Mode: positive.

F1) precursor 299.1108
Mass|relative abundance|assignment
64.9930|0.01|
84.9024|0.01|
90.0803|0.01|
92.0421|0.03|
97.8661|0.01|
101.8772|0.02|
106.0715|0.02|
114.0162|0.01|
165.8472|0.02|
209.2047|0.01|
211.0586|0.12|C8H12NaO5+ (C4H8O2 lost)
225.0745|0.03|C9H14NaO5+ (C3H6O2 lost)
271.0794|0.10|C10H16NaO7+ (C2H4 lost)
299.1109|1.00|precursor
-> Tentatively Triethyl citrate, CCOC(=O)CC(O)(CC(=O)OCC)C(=O)OCC (C12H20O7, [M+Na]+). A better scan would help confirm this. Confidence 0.59. It comes off at 4.4 min.
Possible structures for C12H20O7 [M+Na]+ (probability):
- 0.59 Triethyl citrate, CCOC(=O)CC(O)(CC(=O)OCC)C(=O)OCC
- 0.41 other

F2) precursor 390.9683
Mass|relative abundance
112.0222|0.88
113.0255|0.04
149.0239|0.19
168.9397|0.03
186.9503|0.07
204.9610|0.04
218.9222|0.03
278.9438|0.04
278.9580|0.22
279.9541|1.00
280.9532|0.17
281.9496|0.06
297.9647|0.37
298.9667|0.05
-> Reads as inorganic or metal-containing ion. Confidence 0.80. It comes off at 3.5 min.

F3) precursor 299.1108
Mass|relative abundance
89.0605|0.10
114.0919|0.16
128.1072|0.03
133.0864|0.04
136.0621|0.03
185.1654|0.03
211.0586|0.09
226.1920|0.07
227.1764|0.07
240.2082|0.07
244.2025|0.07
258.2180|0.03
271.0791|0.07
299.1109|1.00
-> Composition C12H20NaO7+; not identified further. A better scan would help confirm this. It comes off at 6.4 min.

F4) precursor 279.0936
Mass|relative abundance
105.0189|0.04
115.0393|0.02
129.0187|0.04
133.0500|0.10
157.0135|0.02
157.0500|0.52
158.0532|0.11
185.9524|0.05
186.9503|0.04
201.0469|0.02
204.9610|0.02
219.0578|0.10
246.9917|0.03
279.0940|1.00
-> Tentative composition C18H16OP+. It comes off at 3.3 min.

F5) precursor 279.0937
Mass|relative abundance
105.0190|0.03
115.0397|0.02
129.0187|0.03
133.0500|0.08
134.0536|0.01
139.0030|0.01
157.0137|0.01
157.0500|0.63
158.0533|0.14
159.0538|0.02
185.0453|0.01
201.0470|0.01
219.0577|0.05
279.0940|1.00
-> Tentative composition C18H16OP+. It comes off at 4.8 min.

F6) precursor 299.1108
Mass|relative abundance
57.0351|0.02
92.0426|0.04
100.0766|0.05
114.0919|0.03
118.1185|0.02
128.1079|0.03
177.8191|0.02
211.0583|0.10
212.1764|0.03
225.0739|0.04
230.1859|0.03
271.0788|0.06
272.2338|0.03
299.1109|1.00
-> Tentatively Triethyl citrate, CCOC(=O)CC(O)(CC(=O)OCC)C(=O)OCC (C12H20O7, [M+Na]+). It comes off at 6.8 min.

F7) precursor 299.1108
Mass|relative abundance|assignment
57.9835|0.01|
68.9688|0.01|
72.0065|0.01|
89.1112|0.01|
126.9620|0.02|
185.7982|0.01|
211.0584|0.12|C8H12NaO5+ (C4H8O2 lost)
225.0737|0.02|C9H14NaO5+ (C3H6O2 lost)
271.0797|0.07|C10H16NaO7+ (C2H4 lost)
299.1109|1.00|precursor
-> [M+Na]+ of C12H20O7, probably Triethyl citrate, CCOC(=O)CC(O)(CC(=O)OCC)C(=O)OCC. Likely class: Carboxylic acids and derivatives. Confidence 0.89. It comes off at 4.0 min.
Possible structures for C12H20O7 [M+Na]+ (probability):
- 0.89 Triethyl citrate, CCOC(=O)CC(O)(CC(=O)OCC)C(=O)OCC
- 0.11 other

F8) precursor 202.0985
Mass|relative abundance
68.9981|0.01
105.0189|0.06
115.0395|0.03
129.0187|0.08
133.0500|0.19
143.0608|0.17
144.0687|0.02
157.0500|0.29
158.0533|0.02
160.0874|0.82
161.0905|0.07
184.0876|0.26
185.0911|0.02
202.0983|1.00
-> Neutral losses: H2O to 184.0876, C2H2O to 160.0874. Low-mass fragments fit 160.0874 C9H10N3+, 143.0608 C9H7N2+. It comes off at 6.5 min.

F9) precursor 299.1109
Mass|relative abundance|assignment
60.8909|0.02|
92.0418|0.02|
98.1073|0.02|
145.1013|0.02|C11H13+
146.9698|0.02|
172.1855|0.02|
211.0588|0.13|C8H12NaO5+ (C4H8O2 lost)
217.9937|0.02|
225.0745|0.03|C9H14NaO5+ (C3H6O2 lost)
250.8810|0.02|
271.0795|0.07|C10H16NaO7+ (C2H4 lost)
299.1110|1.00|precursor
-> [M+Na]+ of C12H20O7, probably Triethyl citrate, CCOC(=O)CC(O)(CC(=O)OCC)C(=O)OCC. Confidence 0.88. It comes off at 6.0 min.
Possible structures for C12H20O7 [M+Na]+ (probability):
- 0.88 Triethyl citrate, CCOC(=O)CC(O)(CC(=O)OCC)C(=O)OCC
- 0.12 other

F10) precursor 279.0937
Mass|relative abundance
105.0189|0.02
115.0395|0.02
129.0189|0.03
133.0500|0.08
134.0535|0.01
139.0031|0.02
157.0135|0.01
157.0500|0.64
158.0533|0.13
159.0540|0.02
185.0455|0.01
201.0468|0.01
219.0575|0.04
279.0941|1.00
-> Tentative composition C18H16OP+. It comes off at 6.4 min.

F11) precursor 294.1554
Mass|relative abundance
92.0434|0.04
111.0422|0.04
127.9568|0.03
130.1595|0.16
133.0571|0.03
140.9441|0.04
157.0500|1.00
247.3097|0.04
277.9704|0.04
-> Tentatively Triethyl citrate, CCOC(=O)CC(O)(CC(=O)OCC)C(=O)OCC (C12H20O7, [M+NH4]+). Confidence 0.53. It comes off at 6.6 min.
Possible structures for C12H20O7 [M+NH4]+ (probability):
- 0.53 Triethyl citrate, CCOC(=O)CC(O)(CC(=O)OCC)C(=O)OCC
- 0.47 other

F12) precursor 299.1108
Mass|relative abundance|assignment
56.8941|0.01|
59.9460|0.01|
92.9633|0.01|
95.9030|0.01|
206.9090|0.01|
211.0587|0.09|C8H12NaO5+ (C4H8O2 lost)
225.0742|0.03|C9H14NaO5+ (C3H6O2 lost)
239.2766|0.01|
271.0799|0.10|C10H16NaO7+ (C2H4 lost)
299.1110|1.00|precursor
-> [M+Na]+ of C12H20O7, probably Triethyl citrate, CCOC(=O)CC(O)(CC(=O)OCC)C(=O)OCC. Likely class: Carboxylic acids and derivatives. Confidence 0.90. It comes off at 3.7 min.
Possible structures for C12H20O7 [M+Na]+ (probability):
- 0.90 Triethyl citrate, CCOC(=O)CC(O)(CC(=O)OCC)C(=O)OCC
- 0.10 other

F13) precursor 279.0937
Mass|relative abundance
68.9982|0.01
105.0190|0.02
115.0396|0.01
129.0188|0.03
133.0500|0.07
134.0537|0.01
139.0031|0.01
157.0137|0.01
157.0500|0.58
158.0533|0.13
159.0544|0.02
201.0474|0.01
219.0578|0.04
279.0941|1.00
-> Tentative composition C18H16OP+. It comes off at 5.5 min.

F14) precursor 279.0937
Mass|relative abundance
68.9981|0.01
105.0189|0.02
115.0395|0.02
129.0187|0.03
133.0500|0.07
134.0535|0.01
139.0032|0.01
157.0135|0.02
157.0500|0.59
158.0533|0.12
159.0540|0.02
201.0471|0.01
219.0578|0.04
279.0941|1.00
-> Tentative composition C18H16OP+. It comes off at 5.9 min.

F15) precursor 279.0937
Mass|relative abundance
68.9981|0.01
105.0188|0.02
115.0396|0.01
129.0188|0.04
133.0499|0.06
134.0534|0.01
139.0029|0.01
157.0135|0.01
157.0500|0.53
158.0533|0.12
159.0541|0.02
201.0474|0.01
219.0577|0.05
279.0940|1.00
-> Tentative composition C18H16OP+. It comes off at 4.4 min.

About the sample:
Sample origin: Homo sapiens
Acquired on: Q Exactive
Material: cultured cells
Treatment: Butyrate
Time: 1 h
Dataset: Data for: Short-chain fatty acids activate acetyltransferase p300/CBP
